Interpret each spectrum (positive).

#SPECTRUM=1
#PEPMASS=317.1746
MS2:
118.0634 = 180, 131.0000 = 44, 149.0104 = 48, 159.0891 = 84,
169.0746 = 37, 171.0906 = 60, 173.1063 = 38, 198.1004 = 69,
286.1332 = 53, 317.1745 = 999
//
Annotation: Losses from the precursor: CH5N to 286.1332. Small ions: 169.0746 C11H9N2+, 118.0634 C8H8N+. Elutes at 1.0 min.

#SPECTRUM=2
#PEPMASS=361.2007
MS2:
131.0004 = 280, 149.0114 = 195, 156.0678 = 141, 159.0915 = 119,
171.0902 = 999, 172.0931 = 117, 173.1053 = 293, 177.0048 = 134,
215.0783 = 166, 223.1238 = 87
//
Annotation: Small ions: 173.1053 C11H13N2+, 171.0902 C11H11N2+. Elutes at 1.2 min.

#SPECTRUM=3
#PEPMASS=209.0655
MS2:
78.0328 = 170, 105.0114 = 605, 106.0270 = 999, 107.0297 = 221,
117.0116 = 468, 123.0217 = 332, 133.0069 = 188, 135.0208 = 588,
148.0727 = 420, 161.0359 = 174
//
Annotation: Ion formula probably C11H10N2NaO+. This ion alone may not settle the call. Much of the strong signal is not assigned to this ion. Elutes at 1.2 min.

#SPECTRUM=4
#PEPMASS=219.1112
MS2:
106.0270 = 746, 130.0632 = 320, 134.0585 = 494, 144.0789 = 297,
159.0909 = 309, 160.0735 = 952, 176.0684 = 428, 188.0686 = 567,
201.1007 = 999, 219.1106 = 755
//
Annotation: Ion formula probably C12H15N2O2+. Confidence 0.80. Elutes at 1.3 min.
Peak formulas, by exact mass: 106.0270 C6H4NO+ (loss of C6H11NO); 134.0585 C8H8NO+ (loss of C4H7NO); 144.0789 C10H10N+ (loss of C2H5NO2); 160.0735 C10H10NO+ (loss of C2H5NO); 176.0684 C10H10NO2+ (loss of C2H5N); 188.0686 C11H10NO2+ (loss of CH5N); 201.1007 C12H13N2O+ (loss of H2O); 219.1106 precursor

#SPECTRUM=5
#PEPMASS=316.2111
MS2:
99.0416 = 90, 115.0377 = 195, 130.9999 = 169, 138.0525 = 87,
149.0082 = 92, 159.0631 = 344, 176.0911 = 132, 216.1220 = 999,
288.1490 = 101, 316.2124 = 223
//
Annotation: Small ions: 159.0631 C7H11O4+, 115.0377 C5H7O3+. Elutes at 1.3 min.

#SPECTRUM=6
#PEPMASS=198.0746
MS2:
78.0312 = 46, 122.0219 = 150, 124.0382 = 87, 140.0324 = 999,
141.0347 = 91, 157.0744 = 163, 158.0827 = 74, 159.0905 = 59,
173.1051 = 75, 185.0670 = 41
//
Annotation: Small ions: 140.0324 C6H6NO3+, 124.0382 C6H6NO2+. Ranked ion formulas (unconfirmed): C9H12NO4+ (score 0.41, explains 38%). Elutes at 1.3 min.

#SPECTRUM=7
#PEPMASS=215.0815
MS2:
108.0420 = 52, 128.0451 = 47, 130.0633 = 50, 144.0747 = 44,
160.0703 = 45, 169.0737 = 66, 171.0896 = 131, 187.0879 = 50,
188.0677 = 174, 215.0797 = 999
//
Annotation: No annotation. Elutes at 1.5 min.

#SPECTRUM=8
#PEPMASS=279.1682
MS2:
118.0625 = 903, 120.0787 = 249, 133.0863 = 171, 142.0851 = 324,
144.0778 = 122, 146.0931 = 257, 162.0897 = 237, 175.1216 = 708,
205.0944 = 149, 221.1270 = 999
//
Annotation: Small ions: 142.0851 C7H12NO2+. Elutes at 1.6 min.

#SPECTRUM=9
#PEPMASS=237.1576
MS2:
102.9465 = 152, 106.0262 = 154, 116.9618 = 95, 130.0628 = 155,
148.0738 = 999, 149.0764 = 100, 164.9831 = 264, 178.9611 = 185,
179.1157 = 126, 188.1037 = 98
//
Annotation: Ion formula probably C13H21N2O2+. Confidence 0.52. Elutes at 1.6 min.
Peak formulas, by exact mass: 148.0738 C9H10NO+ (loss of C4H11NO); 179.1157 C10H15N2O+ (loss of C3H6O)

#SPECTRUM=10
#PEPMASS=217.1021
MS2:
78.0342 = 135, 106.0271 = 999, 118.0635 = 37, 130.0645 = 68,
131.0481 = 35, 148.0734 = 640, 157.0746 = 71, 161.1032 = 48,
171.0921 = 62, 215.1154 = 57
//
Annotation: Small ions: 148.0734 C9H10NO+. Elutes at 2.0 min.

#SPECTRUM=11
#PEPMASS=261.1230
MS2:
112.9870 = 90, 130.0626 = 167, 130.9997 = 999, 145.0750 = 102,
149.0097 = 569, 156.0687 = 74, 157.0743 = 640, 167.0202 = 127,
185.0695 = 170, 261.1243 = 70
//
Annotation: Likely calcium adduct ion: CaC11H22N2ONa+. Confidence 0.53. Elutes at 2.0 min.

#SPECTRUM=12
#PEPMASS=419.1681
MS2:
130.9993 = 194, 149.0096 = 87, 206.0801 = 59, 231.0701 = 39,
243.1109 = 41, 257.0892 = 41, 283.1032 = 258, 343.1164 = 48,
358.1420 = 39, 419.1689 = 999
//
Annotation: No annotation. Elutes at 2.2 min.

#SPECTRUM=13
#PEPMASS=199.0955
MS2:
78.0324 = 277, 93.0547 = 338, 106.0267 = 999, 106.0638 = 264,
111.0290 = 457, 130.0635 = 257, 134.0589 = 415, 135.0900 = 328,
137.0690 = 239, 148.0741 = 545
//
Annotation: Small ions: 135.0900 C8H11N2+, 106.0638 C7H8N+, 78.0324 C5H4N+. Elutes at 2.2 min.

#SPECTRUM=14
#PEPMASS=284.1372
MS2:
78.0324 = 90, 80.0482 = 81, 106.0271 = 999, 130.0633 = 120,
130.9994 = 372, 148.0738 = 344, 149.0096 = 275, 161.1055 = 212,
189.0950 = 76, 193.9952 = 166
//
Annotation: Small ions: 161.1055 C10H13N2+, 106.0271 C6H4NO+, 80.0482 C5H6N+. Elutes at 2.3 min.

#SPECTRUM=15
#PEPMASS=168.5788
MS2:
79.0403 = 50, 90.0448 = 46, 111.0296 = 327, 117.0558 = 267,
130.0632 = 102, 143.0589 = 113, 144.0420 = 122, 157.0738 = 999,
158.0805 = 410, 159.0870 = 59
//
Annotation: Not annotated. Elutes at 2.3 min.

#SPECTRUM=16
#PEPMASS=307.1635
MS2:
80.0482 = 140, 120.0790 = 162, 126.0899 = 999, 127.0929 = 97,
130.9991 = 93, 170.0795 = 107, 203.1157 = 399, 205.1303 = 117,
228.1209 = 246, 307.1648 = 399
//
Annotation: Small ions: 170.0795 C8H12NO3+, 126.0899 C7H12NO+, 120.0790 C8H10N+, 80.0482 C5H6N+. Elutes at 2.3 min.

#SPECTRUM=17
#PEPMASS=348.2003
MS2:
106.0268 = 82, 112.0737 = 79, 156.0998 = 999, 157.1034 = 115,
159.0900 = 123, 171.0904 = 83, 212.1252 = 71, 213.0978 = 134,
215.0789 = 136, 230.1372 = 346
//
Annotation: Small ions: 159.0900 C10H11N2+, 156.0998 C8H14NO2+. Elutes at 2.4 min.

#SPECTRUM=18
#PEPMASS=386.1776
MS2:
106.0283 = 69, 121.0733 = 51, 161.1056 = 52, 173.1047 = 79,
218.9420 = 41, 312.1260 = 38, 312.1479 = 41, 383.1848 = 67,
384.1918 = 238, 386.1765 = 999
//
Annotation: Small ions: 161.1056 C10H13N2+. Elutes at 2.4 min.

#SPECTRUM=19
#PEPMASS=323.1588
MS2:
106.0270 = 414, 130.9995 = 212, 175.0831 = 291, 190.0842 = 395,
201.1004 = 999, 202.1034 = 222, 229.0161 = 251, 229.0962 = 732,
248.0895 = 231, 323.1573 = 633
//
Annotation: Small ions: 106.0270 C6H4NO+. Elutes at 2.4 min.

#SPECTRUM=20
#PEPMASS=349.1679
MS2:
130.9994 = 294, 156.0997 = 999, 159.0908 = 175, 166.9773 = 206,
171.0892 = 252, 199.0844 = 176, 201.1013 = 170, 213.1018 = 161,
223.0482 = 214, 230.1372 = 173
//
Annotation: Small ions: 171.0892 C11H11N2+, 156.0997 C8H14NO2+. Elutes at 2.5 min.

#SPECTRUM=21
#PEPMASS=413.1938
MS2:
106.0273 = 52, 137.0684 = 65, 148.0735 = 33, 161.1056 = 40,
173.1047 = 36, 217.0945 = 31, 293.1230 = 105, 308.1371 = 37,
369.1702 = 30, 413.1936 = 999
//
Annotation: Small ions: 173.1047 C11H13N2+, 161.1056 C10H13N2+, 148.0735 C9H10NO+. Elutes at 2.5 min.

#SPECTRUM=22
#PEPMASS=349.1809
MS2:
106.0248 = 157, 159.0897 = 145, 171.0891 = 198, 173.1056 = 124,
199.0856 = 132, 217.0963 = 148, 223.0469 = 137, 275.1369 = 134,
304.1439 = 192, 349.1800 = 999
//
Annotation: No annotation. Elutes at 2.5 min.

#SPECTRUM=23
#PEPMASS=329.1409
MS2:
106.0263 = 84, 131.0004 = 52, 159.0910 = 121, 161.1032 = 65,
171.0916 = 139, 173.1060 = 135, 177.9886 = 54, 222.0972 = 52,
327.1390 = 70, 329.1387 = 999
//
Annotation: Not annotated. Elutes at 2.6 min.

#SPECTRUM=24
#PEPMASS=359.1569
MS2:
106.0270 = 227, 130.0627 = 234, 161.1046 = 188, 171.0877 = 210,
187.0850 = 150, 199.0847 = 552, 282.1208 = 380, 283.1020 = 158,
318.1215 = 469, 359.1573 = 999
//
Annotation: Small ions: 106.0270 C6H4NO+. Elutes at 2.6 min.

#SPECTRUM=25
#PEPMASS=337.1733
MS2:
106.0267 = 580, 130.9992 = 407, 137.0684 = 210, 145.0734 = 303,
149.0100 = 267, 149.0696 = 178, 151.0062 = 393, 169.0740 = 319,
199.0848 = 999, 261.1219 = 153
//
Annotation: No confident match or formula. Elutes at 2.6 min.

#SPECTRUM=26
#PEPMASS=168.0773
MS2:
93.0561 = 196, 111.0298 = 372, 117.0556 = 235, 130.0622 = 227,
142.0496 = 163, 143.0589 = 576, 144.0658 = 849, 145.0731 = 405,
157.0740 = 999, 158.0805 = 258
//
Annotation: Unknown. Elutes at 2.6 min.

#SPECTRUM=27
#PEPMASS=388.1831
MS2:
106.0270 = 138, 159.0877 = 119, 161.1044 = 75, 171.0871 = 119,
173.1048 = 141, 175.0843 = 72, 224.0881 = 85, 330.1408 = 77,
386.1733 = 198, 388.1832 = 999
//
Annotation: Small ions: 173.1048 C11H13N2+. Elutes at 2.7 min.

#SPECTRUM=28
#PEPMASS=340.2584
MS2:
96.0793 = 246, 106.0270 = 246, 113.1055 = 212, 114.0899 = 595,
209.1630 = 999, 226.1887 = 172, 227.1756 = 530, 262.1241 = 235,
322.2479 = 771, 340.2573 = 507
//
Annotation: Losses from the precursor: H2O to 322.2479. Small ions: 114.0899 C6H12NO+, 96.0793 C6H10N+. Elutes at 2.7 min.

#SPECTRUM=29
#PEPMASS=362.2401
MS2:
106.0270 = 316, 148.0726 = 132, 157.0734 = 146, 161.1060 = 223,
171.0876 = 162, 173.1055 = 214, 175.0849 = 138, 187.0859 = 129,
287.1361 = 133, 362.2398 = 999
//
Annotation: Small ions: 173.1055 C11H13N2+, 106.0270 C6H4NO+. Elutes at 2.7 min.

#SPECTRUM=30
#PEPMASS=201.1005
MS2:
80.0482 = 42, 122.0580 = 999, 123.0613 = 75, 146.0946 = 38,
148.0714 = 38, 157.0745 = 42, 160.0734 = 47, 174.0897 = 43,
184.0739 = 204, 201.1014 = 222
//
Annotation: C12H13N2O+; most likely C12H12N2O as [M+H]+. No structure assigned. Confidence 0.71. Elutes at 2.8 min.
Peak formulas, by exact mass: 80.0482 C5H6N+ (loss of C7H7NO); 122.0580 C7H8NO+ (loss of C5H5N); 157.0745 C10H9N2+ (loss of C2H4O); 160.0734 C10H10NO+ (loss of C2H3N); 174.0897 C11H12NO+ (loss of HCN); 184.0739 C12H10NO+ (loss of NH3); 201.1014 precursor

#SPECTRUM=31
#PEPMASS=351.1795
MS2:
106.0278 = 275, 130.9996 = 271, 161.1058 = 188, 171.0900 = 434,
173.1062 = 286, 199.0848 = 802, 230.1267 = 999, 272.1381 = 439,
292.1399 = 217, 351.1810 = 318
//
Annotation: Small ions: 171.0900 C11H11N2+, 161.1058 C10H13N2+. Ranked ion formulas (unconfirmed): C19H28ClN2O2+ (score 0.14, explains 61%). Elutes at 2.8 min.

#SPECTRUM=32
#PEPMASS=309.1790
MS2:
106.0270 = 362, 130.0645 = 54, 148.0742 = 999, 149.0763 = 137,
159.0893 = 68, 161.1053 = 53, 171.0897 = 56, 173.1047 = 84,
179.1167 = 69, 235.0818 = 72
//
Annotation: Small ions: 161.1053 C10H13N2+, 106.0270 C6H4NO+. Elutes at 2.8 min.

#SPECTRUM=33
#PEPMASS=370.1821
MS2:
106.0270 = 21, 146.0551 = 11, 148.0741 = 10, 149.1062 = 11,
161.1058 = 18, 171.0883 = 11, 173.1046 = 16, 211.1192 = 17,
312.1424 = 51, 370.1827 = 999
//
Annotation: Small ions: 161.1058 C10H13N2+, 106.0270 C6H4NO+. Elutes at 2.9 min.

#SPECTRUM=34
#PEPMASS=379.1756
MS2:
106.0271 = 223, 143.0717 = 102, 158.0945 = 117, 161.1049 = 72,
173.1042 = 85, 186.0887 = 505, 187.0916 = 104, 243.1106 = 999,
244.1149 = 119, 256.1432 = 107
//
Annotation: Small ions: 158.0945 C11H12N+, 106.0271 C6H4NO+. Elutes at 2.9 min.

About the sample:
Organism or sample type: Mus musculus
MS platform: maXis
Preparation in this study: Standard methanol extraction; Bruker maXis Impact, C18 reversed-phase UHPLC, positive-mode LC-MS/MS, 12 min gradient, 5 uL injection.
Study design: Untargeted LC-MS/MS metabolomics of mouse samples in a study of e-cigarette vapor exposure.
Run details: method: C18 reversed-phase UHPLC, positive mode, maXis Impact; extract: methanol
Project: SEED - - E-cig
Keywords: E-cig vapor, mouse, untargeted, metabolome
